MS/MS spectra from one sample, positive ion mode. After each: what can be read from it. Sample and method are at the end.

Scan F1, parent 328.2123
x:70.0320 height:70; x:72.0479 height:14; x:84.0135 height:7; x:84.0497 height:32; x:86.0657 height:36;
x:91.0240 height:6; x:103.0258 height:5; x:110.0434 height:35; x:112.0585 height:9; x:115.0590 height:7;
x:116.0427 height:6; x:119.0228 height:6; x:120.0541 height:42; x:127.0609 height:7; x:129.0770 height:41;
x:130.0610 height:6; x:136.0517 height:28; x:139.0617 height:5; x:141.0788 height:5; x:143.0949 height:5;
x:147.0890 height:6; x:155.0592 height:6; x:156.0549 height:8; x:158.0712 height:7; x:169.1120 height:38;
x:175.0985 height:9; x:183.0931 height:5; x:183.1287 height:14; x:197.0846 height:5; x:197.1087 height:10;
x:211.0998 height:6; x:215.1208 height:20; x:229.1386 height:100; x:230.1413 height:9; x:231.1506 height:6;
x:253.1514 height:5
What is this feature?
Small ions: 158.0712 C9H8N3+, 156.0549 C9H6N3+. No formula scored well. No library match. It comes off at 2.4 min.

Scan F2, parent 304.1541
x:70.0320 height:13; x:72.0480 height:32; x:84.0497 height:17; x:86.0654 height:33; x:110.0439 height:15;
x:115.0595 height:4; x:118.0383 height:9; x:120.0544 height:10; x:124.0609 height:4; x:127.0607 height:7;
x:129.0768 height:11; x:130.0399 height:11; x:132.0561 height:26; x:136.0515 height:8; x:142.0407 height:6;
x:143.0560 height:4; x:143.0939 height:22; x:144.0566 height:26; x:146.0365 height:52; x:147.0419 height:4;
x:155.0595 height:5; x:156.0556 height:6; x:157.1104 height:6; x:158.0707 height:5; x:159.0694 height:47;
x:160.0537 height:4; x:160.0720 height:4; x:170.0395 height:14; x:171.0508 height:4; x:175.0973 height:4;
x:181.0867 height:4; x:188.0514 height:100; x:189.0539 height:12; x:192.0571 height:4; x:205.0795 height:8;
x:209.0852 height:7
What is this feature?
Small ions: 156.0556 C9H6N3+, 130.0399 C7H4N3+. No formula scored well. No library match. It comes off at 2.2 min.

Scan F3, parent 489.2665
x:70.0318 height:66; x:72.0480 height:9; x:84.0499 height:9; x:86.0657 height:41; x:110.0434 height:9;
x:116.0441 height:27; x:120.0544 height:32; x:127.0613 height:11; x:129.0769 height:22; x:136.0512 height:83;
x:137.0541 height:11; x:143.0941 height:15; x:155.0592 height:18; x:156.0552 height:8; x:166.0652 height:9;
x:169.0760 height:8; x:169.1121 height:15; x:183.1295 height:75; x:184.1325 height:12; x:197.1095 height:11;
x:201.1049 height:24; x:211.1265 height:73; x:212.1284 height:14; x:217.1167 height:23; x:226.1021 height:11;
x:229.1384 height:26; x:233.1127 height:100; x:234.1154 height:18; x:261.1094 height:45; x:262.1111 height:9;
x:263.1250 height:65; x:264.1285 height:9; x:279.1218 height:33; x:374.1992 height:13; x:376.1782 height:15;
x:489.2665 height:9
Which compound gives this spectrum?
Small ions: 156.0552 C9H6N3+. No formula scored well. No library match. It comes off at 2.7 min.

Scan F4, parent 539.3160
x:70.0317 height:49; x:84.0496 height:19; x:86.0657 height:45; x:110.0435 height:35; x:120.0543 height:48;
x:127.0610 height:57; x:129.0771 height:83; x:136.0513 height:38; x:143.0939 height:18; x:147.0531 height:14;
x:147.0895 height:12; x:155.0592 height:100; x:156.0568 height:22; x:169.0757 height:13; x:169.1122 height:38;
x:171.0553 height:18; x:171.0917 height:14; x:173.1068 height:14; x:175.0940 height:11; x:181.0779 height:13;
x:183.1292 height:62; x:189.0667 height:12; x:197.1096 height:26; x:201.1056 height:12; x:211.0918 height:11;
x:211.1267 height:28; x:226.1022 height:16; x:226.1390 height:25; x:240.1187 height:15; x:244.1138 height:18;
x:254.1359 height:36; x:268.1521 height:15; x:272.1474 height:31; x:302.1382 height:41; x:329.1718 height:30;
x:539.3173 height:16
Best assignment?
Small ions: 173.1068 C11H13N2+, 171.0917 C11H11N2+. No formula scored well. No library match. It comes off at 2.6 min.

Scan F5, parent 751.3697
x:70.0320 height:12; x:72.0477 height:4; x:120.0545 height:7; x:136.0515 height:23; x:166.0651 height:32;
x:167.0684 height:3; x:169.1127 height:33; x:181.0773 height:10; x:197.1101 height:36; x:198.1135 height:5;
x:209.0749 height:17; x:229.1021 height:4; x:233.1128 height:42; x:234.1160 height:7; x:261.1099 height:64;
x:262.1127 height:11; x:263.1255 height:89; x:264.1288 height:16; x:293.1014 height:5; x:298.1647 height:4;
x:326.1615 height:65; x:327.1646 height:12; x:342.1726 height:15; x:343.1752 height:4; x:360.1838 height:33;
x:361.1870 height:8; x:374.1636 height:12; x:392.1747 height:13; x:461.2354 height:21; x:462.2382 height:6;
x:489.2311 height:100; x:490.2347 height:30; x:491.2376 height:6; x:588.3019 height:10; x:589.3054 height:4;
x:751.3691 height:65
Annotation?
Best ion formula, uncertain: C38H51N6O10+. The call may need more than this one scan. (p = 0.60). It comes off at 3.1 min.
Assigned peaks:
  751.3691 C38H51N6O10+ (precursor)
  588.3019 C29H42N5O8+
  489.2311 C19H33N6O9+
  461.2354 C18H33N6O8+
  392.1747 C26H22N3O+
  374.1636 C26H20N3+
  326.1615 C17H20N5O2+
  293.1014 C15H17O6+
  263.1255 C11H15N6O2+
  261.1099 C11H13N6O2+
  233.1128 C9H17N2O5+
  166.0651 C12H8N+
Possible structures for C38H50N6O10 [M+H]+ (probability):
  CC(C)C(NC(=O)C1CCCN1C(=O)C(N)Cc1ccc(O)cc1)C(=O)NC(CCC(=O)O)C(=O)N1CCCC1C(=O)NC(Cc1ccccc1)C(=O)O (0.42)
  other (0.58)

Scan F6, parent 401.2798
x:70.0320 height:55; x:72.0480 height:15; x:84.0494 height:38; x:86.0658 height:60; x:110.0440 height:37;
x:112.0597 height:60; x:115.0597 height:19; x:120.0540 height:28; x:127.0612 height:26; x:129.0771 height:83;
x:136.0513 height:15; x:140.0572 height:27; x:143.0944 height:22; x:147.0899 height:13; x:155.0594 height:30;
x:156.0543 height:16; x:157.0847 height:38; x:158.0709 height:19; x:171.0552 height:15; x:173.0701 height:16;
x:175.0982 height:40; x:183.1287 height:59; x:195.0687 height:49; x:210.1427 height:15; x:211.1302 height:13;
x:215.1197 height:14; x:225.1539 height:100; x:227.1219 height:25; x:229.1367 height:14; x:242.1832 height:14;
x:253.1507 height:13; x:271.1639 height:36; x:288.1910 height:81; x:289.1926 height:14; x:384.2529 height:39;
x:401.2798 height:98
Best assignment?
Neutral losses: NH3 to 384.2529. Small ions: 158.0709 C9H8N3+. No formula scored well. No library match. It comes off at 2.1 min.

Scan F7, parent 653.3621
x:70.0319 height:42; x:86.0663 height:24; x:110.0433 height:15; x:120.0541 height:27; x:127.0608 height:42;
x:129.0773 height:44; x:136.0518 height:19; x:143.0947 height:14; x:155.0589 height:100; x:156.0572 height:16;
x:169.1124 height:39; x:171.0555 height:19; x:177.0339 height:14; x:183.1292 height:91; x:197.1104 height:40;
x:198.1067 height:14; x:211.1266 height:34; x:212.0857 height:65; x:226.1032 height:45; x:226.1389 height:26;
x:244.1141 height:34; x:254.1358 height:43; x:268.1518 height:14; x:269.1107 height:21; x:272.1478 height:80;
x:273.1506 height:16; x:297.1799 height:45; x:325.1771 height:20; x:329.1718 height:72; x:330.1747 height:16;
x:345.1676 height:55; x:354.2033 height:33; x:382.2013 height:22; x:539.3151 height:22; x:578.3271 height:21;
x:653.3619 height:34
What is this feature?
Neutral losses: C2H5NO2 to 578.3271. No formula scored well. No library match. It comes off at 2.7 min.

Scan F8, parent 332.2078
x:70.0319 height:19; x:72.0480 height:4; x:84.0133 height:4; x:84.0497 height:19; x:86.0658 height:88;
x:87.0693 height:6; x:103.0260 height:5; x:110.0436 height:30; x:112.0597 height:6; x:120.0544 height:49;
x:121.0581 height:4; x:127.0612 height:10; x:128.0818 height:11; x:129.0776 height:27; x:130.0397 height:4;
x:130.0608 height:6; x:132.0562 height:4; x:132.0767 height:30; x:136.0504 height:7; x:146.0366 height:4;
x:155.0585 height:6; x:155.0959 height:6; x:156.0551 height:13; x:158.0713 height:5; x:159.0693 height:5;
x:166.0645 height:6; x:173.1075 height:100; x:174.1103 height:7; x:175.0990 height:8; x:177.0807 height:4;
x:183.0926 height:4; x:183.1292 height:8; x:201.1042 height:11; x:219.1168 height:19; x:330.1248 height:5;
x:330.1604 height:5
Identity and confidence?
Small ions: 173.1075 C11H13N2+, 156.0551 C9H6N3+, 128.0818 C5H10N3O+. No formula scored well. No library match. It comes off at 2.7 min.

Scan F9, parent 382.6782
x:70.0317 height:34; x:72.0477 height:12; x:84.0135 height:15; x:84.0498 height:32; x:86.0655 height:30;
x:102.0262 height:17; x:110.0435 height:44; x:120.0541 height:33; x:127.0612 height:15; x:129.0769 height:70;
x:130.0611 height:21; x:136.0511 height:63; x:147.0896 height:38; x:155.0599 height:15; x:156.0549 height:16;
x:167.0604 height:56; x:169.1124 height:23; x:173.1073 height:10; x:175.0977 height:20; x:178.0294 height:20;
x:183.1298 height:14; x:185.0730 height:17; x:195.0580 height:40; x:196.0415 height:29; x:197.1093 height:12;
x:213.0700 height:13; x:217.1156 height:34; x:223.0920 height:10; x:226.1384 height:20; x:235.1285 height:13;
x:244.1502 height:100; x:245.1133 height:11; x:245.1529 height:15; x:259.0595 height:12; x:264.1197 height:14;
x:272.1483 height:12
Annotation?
Small ions: 173.1073 C11H13N2+, 156.0549 C9H6N3+. No formula scored well. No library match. It comes off at 2.4 min.

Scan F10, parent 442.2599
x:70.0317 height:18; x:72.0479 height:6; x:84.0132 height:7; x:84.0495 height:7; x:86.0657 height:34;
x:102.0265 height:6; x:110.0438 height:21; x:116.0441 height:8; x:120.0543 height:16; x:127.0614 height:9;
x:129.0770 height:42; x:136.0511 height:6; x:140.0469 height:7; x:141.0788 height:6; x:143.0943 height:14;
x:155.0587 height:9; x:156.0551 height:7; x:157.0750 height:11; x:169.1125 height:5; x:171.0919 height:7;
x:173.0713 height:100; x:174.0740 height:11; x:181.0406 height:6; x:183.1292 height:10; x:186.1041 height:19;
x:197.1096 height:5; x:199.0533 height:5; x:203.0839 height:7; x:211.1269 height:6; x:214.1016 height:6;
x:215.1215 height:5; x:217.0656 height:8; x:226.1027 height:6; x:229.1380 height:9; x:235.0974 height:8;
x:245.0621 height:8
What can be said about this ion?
Small ions: 171.0919 C11H11N2+, 156.0551 C9H6N3+. No formula scored well. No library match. It comes off at 2.6 min.

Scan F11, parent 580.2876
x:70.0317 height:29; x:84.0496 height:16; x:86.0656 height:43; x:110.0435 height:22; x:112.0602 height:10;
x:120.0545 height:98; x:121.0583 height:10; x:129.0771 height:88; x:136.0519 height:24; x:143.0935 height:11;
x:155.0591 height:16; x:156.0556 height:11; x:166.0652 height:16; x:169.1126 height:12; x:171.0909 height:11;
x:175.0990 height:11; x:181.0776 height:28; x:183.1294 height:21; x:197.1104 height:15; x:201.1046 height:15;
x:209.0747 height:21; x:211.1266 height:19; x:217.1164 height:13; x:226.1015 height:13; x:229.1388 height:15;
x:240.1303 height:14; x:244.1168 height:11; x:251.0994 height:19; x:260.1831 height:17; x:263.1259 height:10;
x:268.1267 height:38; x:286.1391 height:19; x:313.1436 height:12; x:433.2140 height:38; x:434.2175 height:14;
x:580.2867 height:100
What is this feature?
Small ions: 171.0909 C11H11N2+, 156.0556 C9H6N3+. No formula scored well. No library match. It comes off at 3.1 min.

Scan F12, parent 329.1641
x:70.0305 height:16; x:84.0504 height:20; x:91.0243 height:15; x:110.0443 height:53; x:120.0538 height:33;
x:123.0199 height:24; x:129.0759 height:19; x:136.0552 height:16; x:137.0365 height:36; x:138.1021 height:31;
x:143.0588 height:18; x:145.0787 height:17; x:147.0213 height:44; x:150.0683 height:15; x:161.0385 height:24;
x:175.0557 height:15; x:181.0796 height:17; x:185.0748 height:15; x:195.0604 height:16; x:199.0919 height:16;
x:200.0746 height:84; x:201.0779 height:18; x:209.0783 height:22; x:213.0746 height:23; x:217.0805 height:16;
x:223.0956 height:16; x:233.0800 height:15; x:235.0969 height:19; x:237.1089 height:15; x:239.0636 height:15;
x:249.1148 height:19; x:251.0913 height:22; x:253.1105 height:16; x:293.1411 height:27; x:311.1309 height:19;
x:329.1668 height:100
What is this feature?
Neutral losses: 2 H2O to 293.1411. Small ions: 138.1021 C7H12N3+. No formula scored well. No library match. It comes off at 3.3 min.

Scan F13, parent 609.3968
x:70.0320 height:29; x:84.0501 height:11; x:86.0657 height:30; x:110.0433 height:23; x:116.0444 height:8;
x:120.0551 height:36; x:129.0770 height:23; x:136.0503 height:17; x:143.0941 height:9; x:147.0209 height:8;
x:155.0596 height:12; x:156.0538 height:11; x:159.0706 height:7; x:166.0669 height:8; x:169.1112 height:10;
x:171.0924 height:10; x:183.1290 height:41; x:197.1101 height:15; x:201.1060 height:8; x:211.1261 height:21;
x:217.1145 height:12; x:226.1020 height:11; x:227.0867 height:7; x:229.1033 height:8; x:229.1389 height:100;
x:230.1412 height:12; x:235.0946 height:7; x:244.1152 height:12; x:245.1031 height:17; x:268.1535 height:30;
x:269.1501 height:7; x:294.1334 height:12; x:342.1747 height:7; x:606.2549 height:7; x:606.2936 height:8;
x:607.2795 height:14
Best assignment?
No formula scored well. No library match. It comes off at 3.5 min.

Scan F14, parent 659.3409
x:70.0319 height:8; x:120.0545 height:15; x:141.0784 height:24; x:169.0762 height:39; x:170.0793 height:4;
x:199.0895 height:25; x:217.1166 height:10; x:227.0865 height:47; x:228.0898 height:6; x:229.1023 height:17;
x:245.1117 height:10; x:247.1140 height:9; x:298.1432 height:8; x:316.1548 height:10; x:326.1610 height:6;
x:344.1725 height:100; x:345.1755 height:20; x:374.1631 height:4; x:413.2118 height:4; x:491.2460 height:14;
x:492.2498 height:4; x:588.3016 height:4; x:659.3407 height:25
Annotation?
Best ion formula, uncertain: C32H47N6O9+. The call may need more than this one scan. (p = 0.67). It comes off at 3.0 min.
Assigned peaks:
  659.3407 C32H47N6O9+ (precursor)
  491.2460 C19H35N6O9+
  344.1725 C17H22N5O3+
  298.1432 C18H20NO3+
  247.1140 C7H15N6O4+
  245.1117 C8H15N5O4+•
  169.0762 C11H9N2+
Possible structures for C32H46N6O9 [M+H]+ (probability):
  CC(N)C(=O)N1CCCC1C(=O)NC(Cc1ccccc1)C(=O)N1CCCC1C(=O)NC(CCC(=O)O)C(=O)NC(C(=O)O)C(C)C (in silico) (0.15)
  other (0.85)

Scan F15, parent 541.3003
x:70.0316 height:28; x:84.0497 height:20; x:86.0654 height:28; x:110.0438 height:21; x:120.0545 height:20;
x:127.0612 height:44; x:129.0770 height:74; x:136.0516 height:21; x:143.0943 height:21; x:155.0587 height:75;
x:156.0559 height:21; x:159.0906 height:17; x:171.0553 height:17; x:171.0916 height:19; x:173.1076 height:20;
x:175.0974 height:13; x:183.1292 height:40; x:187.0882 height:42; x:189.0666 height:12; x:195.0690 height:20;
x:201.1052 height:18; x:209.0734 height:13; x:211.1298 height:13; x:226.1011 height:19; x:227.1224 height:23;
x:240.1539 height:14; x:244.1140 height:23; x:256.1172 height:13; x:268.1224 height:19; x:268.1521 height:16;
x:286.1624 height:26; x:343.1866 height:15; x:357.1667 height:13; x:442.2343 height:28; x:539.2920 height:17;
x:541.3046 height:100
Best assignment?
Small ions: 173.1076 C11H13N2+, 171.0916 C11H11N2+. No formula scored well. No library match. It comes off at 2.2 min.

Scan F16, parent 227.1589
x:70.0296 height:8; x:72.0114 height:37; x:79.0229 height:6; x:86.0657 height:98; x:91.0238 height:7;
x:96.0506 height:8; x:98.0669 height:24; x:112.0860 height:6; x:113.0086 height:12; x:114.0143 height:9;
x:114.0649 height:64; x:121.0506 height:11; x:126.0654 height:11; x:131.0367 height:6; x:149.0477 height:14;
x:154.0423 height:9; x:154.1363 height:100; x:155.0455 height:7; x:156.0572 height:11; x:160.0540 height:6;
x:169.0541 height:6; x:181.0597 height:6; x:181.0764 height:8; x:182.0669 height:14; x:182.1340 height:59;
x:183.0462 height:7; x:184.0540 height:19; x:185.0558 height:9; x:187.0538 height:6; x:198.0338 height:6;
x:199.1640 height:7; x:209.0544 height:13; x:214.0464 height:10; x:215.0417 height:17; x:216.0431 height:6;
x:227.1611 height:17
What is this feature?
Small ions: 126.0654 C5H8N3O+. No formula scored well. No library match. It comes off at 3.3 min.

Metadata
Source: Paenibacillus
Acquired on: impact HD
Preparation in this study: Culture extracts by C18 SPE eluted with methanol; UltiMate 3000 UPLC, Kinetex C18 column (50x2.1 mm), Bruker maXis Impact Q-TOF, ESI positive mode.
Medium: Nutrient Broth
Time: 48 h
Treatment: coffee extract
Material: bacterial culture extract
Study: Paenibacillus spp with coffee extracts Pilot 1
